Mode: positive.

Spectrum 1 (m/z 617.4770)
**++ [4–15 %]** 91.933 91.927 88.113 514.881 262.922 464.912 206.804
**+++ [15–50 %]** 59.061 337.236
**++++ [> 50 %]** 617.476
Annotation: Best ion formula, uncertain: C36H66NaO6+. A better scan would help confirm this. Observed at 428 s.

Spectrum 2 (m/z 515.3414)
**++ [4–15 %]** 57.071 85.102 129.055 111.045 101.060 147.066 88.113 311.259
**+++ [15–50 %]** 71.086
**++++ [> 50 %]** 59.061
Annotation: Fragments with one fitting formula: 85.102 C6H13+, 71.086 C5H11+, 59.061 C2H7N2+, 57.071 C4H9+. No formula scored well. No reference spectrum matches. Observed at 427 s.

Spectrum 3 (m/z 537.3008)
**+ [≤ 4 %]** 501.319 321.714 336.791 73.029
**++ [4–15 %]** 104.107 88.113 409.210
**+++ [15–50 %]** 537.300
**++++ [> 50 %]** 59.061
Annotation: Fragments with one fitting formula: 104.107 C5H14NO+, 88.113 C5H14N+, 59.061 C2H7N2+. No formula scored well. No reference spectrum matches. Observed at 423 s.

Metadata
Organism or sample type: Homo sapiens
Mass spectrometer: Q-Exactive
Study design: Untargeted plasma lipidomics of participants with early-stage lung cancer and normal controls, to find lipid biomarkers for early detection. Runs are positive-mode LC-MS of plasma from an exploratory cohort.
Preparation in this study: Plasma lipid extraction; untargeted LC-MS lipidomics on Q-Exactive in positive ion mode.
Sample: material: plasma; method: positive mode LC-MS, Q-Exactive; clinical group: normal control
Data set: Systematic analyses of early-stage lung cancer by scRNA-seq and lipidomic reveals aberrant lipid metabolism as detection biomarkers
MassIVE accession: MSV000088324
